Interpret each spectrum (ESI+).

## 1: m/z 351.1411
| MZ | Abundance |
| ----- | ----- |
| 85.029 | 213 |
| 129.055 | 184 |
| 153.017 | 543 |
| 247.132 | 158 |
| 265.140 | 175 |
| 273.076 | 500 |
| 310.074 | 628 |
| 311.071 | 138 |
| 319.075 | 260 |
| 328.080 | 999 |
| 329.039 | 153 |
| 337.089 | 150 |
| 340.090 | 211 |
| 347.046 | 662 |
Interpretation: Best ion formula, uncertain: C16H24NaO7+. A better scan would help confirm this. Much of the strong signal is not assigned to this ion. Observed at 2.7 min.

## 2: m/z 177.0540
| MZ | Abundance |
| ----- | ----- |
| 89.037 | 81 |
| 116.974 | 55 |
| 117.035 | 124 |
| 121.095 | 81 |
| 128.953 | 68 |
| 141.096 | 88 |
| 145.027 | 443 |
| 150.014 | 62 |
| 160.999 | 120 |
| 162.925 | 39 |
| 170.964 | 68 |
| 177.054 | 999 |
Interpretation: Ion C10H9O3+, likely [M+H]+ of C10H8O3; structure open. Observed at 3.2 min.

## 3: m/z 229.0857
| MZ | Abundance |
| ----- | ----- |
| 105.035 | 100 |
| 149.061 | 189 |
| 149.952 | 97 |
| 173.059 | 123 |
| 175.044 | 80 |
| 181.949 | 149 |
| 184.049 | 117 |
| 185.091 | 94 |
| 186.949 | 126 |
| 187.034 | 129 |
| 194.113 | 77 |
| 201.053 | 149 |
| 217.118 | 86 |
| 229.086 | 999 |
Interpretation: Composition C14H13O3+; not identified further. A better scan would help confirm this. Observed at 3.1 min.

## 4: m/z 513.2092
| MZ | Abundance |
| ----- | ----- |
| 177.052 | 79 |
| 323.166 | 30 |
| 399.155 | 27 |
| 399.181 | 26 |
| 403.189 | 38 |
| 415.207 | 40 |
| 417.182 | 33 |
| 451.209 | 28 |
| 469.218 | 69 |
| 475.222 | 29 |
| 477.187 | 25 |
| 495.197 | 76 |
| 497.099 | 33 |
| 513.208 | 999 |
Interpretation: Composition C26H34NaO9+; not identified further. Observed at 3.1 min.

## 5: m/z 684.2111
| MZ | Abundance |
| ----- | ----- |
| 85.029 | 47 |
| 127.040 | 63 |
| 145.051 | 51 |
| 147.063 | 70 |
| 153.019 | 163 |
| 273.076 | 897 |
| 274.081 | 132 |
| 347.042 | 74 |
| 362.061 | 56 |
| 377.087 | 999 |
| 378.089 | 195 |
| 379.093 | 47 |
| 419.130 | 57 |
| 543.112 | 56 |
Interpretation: Ion C30H38NO17+, likely [M+NH4]+ of C30H34O17; structure open. Estimated probability 0.83. Observed at 3.0 min.
Ranked candidates for C30H34O17 [M+NH4]+: 6''-O-Malonylnaringin, CC1OC(OC2C(Oc3cc(O)c4c(c3)OC(c3ccc(O)cc3)CC4=O)OC(COC(=O)CC(=O)O)C(O)C2O)C(O)C(O)C1O, p=0.11; CC1OC(Oc2ccc(C3CC(=O)c4c(O)cc(OC5OC(COC(=O)CC(=O)O)C(O)C(O)C5O)cc4O3)cc2)C(O)C(O)C1O (in silico), p=0.04; other, p=0.85
Annotated peaks: 85.029 C4H5O2+; 153.019 C7H5O4+; 273.076 C15H13O5+; 377.087 C18H17O9+

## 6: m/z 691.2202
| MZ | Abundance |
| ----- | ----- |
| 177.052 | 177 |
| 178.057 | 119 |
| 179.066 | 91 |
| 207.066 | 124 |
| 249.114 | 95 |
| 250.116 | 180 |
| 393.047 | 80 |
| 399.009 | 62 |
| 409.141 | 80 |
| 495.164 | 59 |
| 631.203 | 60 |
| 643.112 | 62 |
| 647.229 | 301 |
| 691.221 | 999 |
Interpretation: Best ion formula, uncertain: C31H40NaO16+. A better scan would help confirm this. Observed at 2.9 min.

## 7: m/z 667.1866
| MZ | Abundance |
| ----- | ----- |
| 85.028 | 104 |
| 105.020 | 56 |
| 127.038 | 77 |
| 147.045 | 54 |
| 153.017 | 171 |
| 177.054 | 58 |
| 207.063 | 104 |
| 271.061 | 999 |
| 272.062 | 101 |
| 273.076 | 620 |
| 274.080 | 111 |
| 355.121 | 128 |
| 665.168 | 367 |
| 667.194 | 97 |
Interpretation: Ion C30H35O17+, likely [M+H]+ of C30H34O17; structure open. Observed at 3.2 min.

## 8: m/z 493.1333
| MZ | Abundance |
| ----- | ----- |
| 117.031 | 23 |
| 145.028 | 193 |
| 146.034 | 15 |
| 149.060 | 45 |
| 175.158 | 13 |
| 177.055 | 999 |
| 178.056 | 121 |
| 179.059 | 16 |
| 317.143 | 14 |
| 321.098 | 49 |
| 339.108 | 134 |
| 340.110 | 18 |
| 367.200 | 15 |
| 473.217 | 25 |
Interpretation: Best ion formula, uncertain: C23H25O12+. A better scan would help confirm this. Estimated probability 0.89. Observed at 3.1 min.
Annotated peaks: 145.028 C9H5O2+; 149.060 C9H9O2+; 177.055 C10H9O3+; 339.108 C16H19O8+

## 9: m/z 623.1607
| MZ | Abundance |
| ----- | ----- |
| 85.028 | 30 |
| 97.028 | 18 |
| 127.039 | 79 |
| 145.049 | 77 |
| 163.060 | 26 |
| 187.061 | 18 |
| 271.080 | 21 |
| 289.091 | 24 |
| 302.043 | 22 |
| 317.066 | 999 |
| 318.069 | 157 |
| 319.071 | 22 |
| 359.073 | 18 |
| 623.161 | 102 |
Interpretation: [M+H]+ of C28H30O16; a weak lead is COc1cc(-c2oc3cc(O)cc(O)c3c(=O)c2OC2OC(COC(=O)CC(C)(O)CC(=O)O)C(O)C(O)C2O)ccc1O or something close to it. Estimated probability 0.57. Observed at 3.0 min.
Ranked candidates for C28H30O16 [M+H]+: COc1cc(-c2oc3cc(O)cc(O)c3c(=O)c2OC2OC(COC(=O)CC(C)(O)CC(=O)O)C(O)C(O)C2O)ccc1O, p=0.57; other, p=0.43
Annotated peaks: 127.039 C6H7O3+; 145.049 C6H9O4+; 317.066 C16H13O7+; 623.161 C28H31O16+ (precursor)

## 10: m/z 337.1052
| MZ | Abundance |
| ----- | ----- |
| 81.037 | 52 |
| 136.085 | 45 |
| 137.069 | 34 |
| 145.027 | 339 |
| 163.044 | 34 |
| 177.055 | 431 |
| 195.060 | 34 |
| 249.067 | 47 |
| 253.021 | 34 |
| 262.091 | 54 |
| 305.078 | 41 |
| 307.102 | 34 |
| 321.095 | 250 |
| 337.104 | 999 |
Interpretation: Best ion formula, uncertain: C18H18NaO5+. May be an in-source fragment. Estimated probability 0.73. Observed at 2.8 min.
Annotated peaks: 145.027 C9H5O2+; 177.055 C10H9O3+; 305.078 C17H14NaO4+; 337.104 C18H18NaO5+ (precursor)

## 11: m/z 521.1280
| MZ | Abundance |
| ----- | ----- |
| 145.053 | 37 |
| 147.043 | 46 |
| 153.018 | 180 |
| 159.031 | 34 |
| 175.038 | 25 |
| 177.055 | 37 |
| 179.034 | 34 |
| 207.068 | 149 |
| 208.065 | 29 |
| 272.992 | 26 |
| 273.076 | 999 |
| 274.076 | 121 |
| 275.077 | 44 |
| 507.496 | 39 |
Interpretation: Composition C24H25O13+; not identified further. A better scan would help confirm this. Estimated probability 0.96. Observed at 3.1 min.
Annotated peaks: 147.043 C9H7O2+; 153.018 C7H5O4+; 273.076 C15H13O5+

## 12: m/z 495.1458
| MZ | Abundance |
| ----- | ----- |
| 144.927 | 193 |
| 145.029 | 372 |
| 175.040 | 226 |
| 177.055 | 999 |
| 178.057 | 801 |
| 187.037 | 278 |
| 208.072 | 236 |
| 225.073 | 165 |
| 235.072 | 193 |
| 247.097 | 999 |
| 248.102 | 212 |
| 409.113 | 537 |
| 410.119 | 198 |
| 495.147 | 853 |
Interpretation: Best ion formula, uncertain: C21H28NaO12+. A better scan would help confirm this. Estimated probability 0.80. Observed at 2.8 min.
Ranked candidates for C21H28O12 [M+Na]+: COc1cc(C=CC(=O)OCC2OC(OC(C)(C)C(=O)O)C(O)C(O)C2O)cc(OC)c1O, p=0.28; other, p=0.72
Annotated peaks: 145.029 C9H5O2+; 177.055 C10H9O3+; 187.037 C9H8NaO3+; 208.072 C11H12O4+•; 225.073 C9H14NaO5+; 235.072 C14H12NaO2+; 247.097 C14H15O4+; 409.113 C19H21O10+; 495.147 C21H28NaO12+ (precursor)

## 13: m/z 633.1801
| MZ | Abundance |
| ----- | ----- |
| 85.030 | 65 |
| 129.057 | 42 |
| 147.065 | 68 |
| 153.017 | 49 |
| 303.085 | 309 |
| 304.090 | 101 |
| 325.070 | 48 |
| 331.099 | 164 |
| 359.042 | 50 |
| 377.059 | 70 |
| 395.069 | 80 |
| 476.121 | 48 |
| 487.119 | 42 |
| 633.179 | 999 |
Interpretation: Likely Hesperidin, COc1ccc(C2CC(=O)c3c(O)cc(OC4OC(COC5OC(C)C(O)C(O)C5O)C(O)C(O)C4O)cc3O2)cc1O or a close isomer (C28H34O15, [M+Na]+). A better scan would help confirm this. Estimated probability 0.87. Observed at 2.9 min.
Ranked candidates for C28H34O15 [M+Na]+: Hesperidin, COc1ccc(C2CC(=O)c3c(O)cc(OC4OC(COC5OC(C)C(O)C(O)C5O)C(O)C(O)C4O)cc3O2)cc1O, p=0.40; COc1cc(C2Oc3cc(O)cc(O)c3C=C2OC2OC(COC3OC(C)C(O)C(O)C3O)C(O)C(O)C2O)ccc1O, p=0.08; Neohesperidin, COc1ccc(C2CC(=O)c3c(O)cc(OC4OC(CO)C(O)C(O)C4OC4OC(C)C(O)C(O)C4O)cc3O2)cc1O, p=0.05; COc1cc(C2CC(=O)c3c(O)cc(OC4OC(CO)C(O)C(O)C4OC4OC(C)C(O)C(O)C4O)cc3O2)ccc1O, p=0.05; Clematin, COc1cc(C2CC(=O)c3c(O)cc(OC4OC(COC5OC(C)C(O)C(O)C5O)C(O)C(O)C4O)cc3O2)ccc1O, p=0.04; other, p=0.38
Annotated peaks: 147.065 C6H11O4+; 153.017 C7H5O4+; 303.085 C16H15O6+; 325.070 C18H13O6+; 331.099 C12H20NaO9+; 359.042 C8H16NaO14+; 487.119 C22H24NaO11+; 633.179 C28H34NaO15+ (precursor)

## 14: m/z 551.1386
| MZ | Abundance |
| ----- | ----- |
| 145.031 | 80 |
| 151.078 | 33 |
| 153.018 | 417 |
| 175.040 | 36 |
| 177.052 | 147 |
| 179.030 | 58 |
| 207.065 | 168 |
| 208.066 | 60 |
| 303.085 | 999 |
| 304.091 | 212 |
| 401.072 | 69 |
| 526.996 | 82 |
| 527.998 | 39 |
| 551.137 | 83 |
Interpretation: Ion C25H27O14+, likely [M+H]+ of C25H26O14; structure open. A better scan would help confirm this. Estimated probability 0.76. Observed at 3.2 min.
Annotated peaks: 153.018 C7H5O4+; 207.065 C11H11O4+; 303.085 C16H15O6+; 401.072 C16H17O12+; 551.137 C25H27O14+ (precursor)

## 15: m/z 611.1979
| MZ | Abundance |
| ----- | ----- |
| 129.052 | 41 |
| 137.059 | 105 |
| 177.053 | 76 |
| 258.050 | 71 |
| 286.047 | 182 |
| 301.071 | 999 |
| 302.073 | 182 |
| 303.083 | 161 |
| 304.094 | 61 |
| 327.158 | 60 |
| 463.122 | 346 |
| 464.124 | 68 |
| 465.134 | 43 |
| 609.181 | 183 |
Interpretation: Likely Hesperidin, COc1ccc(C2CC(=O)c3c(O)cc(OC4OC(COC5OC(C)C(O)C(O)C5O)C(O)C(O)C4O)cc3O2)cc1O or a close isomer (C28H34O15, [M+H]+). Likely class: Flavonoids. Estimated probability 0.80. Observed at 2.8 min.
Ranked candidates for C28H34O15 [M+H]+: Hesperidin, COc1ccc(C2CC(=O)c3c(O)cc(OC4OC(COC5OC(C)C(O)C(O)C5O)C(O)C(O)C4O)cc3O2)cc1O, p=0.34; Neohesperidin, COc1ccc(C2CC(=O)c3c(O)cc(OC4OC(CO)C(O)C(O)C4OC4OC(C)C(O)C(O)C4O)cc3O2)cc1O, p=0.04; Clematin, COc1cc(C2CC(=O)c3c(O)cc(OC4OC(COC5OC(C)C(O)C(O)C5O)C(O)C(O)C4O)cc3O2)ccc1O, p=0.04; COc1ccc(C=CC(=O)c2c(O)cc(OC3OC(CO)C(O)C(O)C3OC3OC(C)C(O)C(O)C3O)cc2O)cc1O, p=0.04; other, p=0.54
Annotated peaks: 137.059 C8H9O2+; 286.047 C15H10O6+•; 301.071 C16H13O6+; 327.158 C20H23O4+; 463.122 C22H23O11+

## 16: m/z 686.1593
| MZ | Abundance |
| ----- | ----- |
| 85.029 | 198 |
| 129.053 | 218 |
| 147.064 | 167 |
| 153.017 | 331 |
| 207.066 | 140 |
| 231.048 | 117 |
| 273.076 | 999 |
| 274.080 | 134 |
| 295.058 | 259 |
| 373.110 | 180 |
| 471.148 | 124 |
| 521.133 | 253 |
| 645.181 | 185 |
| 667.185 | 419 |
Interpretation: Small ions: 85.029 C4H5O2+. Observed at 3.1 min.

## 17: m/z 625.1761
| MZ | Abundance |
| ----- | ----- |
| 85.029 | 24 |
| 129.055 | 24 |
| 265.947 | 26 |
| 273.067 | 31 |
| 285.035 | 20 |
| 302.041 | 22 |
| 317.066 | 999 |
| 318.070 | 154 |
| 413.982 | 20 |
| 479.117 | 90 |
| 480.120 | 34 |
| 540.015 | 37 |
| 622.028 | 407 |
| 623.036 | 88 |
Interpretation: Composition C28H33O16+; not identified further. A better scan would help confirm this. Estimated probability 0.97. Observed at 2.7 min.
Annotated peaks: 317.066 C16H13O7+; 479.117 C22H23O12+

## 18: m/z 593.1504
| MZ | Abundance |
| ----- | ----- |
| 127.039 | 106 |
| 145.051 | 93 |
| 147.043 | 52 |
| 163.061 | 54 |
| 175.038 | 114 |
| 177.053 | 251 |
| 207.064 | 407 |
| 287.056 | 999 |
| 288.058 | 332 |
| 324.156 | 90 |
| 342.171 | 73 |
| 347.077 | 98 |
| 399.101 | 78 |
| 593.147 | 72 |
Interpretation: Ion C27H29O15+, likely [M+H]+ of C27H28O15; structure open. Likely class: Flavonoids. Estimated probability 0.84. Observed at 2.9 min.
Annotated peaks: 127.039 C6H7O3+; 147.043 C9H7O2+; 163.061 C6H11O5+; 175.038 C10H7O3+; 207.064 C11H11O4+; 287.056 C15H11O6+; 593.147 C27H29O15+ (precursor)

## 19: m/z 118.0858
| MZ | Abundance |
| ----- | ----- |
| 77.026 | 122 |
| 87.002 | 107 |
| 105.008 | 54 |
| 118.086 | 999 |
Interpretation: Best ion formula, uncertain: C5H12NO2+. A better scan would help confirm this. Observed at 3.2 min.

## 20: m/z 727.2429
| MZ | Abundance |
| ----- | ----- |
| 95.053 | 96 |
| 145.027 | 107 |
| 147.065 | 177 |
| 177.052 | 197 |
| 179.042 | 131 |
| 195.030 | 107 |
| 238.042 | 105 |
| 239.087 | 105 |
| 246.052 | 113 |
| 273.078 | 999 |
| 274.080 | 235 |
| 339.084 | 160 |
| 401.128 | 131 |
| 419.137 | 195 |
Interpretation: Composition C33H43O18+; not identified further. A better scan would help confirm this. Observed at 2.7 min.

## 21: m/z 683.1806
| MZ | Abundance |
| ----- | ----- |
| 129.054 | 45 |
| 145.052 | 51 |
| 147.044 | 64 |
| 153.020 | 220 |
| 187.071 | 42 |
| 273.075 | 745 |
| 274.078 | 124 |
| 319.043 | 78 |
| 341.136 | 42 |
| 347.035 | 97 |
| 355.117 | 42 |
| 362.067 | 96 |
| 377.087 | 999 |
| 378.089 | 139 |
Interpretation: Ion C30H35O18+, likely [M+H]+ of C30H34O18; structure open. Likely class: Flavonoids. Estimated probability 0.80. Observed at 3.0 min.
Annotated peaks: 129.054 C6H9O3+; 147.044 C9H7O2+; 273.075 C15H13O5+; 355.117 C20H19O6+; 377.087 C18H17O9+

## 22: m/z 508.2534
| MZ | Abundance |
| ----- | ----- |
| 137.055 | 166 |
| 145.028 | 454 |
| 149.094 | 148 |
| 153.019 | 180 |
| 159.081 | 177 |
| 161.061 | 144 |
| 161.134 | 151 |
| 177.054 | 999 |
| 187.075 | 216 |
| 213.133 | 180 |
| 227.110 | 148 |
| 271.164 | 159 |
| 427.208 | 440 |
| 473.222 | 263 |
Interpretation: Composition C26H38NO9+; not identified further. A better scan would help confirm this. Observed at 3.1 min.

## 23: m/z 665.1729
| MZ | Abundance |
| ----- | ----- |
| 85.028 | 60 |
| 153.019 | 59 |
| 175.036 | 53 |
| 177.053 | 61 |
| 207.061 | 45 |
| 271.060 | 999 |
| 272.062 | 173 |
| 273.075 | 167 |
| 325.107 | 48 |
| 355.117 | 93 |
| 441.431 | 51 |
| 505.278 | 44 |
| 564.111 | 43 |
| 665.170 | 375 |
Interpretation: [M+H]+ of C30H32O17; a weak lead is Apigenin 7-(6''-malonylneohesperidoside), CC1OC(OC2C(Oc3cc(O)c4c(=O)cc(-c5ccc(O)cc5)oc4c3)OC(COC(=O)CC(=O)O)C(O)C2O)C(O)C(O)C1O or something close to it. A better scan would help confirm this. Estimated probability 0.51. Observed at 3.2 min.
Ranked candidates for C30H32O17 [M+H]+: Apigenin 7-(6''-malonylneohesperidoside), CC1OC(OC2C(Oc3cc(O)c4c(=O)cc(-c5ccc(O)cc5)oc4c3)OC(COC(=O)CC(=O)O)C(O)C2O)C(O)C(O)C1O, p=0.37; other, p=0.63
Annotated peaks: 85.028 C4H5O2+; 271.060 C15H11O5+; 273.075 C15H13O5+; 325.107 C19H17O5+; 355.117 C20H19O6+; 665.170 C30H33O17+ (precursor)

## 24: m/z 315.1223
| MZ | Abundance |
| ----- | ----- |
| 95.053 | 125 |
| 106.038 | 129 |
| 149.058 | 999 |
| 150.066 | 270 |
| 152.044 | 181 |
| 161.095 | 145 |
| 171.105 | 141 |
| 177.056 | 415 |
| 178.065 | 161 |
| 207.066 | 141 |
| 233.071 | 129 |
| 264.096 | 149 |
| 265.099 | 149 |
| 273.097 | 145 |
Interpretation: Best ion formula, uncertain: C18H19O5+. Much of the strong signal is not assigned to this ion. Observed at 3.1 min.

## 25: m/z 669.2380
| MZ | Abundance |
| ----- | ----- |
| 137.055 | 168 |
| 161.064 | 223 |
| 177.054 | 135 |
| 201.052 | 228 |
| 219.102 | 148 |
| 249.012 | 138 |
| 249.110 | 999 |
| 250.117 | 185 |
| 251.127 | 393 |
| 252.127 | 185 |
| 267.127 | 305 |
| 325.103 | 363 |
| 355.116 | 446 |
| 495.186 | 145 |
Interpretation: Best ion formula, uncertain: C31H41O16+. A better scan would help confirm this. Observed at 2.9 min.

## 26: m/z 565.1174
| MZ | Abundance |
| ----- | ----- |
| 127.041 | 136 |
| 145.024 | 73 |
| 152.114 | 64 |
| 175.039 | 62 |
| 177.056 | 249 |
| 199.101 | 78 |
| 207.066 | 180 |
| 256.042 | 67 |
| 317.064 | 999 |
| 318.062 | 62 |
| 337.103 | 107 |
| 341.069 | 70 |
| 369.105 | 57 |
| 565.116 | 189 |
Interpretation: Best ion formula, uncertain: C25H25O15+. A better scan would help confirm this. Observed at 3.0 min.

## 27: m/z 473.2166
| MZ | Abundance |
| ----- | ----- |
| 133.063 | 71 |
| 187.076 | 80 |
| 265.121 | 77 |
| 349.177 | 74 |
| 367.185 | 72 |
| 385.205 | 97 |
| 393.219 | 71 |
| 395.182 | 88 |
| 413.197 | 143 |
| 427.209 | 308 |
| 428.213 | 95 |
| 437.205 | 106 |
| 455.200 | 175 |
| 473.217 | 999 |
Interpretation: Ion C26H33O8+, likely [M+H]+ of C26H32O8; structure open. Observed at 3.0 min.

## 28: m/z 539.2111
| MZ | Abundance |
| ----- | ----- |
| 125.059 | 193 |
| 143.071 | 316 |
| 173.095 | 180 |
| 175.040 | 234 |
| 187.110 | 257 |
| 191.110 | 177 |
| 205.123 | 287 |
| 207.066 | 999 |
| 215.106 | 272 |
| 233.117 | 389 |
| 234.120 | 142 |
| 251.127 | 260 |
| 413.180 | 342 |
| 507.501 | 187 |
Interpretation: Best ion formula, uncertain: C26H35O12+. A better scan would help confirm this. Observed at 3.2 min.

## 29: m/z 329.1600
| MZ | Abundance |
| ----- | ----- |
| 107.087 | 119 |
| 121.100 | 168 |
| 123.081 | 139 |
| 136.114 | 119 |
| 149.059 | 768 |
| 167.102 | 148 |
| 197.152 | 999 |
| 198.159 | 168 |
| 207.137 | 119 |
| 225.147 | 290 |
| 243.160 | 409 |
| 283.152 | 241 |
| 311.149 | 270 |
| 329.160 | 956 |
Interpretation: Best ion formula, uncertain: C16H25O7+. Another ion of the same compound would help confirm this. Observed at 3.1 min.

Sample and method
Species: Citrus sinensis
Instrument: maXis 4G
Preparation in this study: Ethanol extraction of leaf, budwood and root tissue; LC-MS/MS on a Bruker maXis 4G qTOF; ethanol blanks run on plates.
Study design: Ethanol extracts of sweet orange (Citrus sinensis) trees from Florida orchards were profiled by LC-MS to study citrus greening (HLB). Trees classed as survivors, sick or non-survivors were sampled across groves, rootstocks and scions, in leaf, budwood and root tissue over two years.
Strain: Ruby Red scion
Extract: ethanol
Setting: orchard grove
Health: Sick
Material: Budwood
Genotype: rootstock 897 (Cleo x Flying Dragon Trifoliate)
Disease rating: 3
Project: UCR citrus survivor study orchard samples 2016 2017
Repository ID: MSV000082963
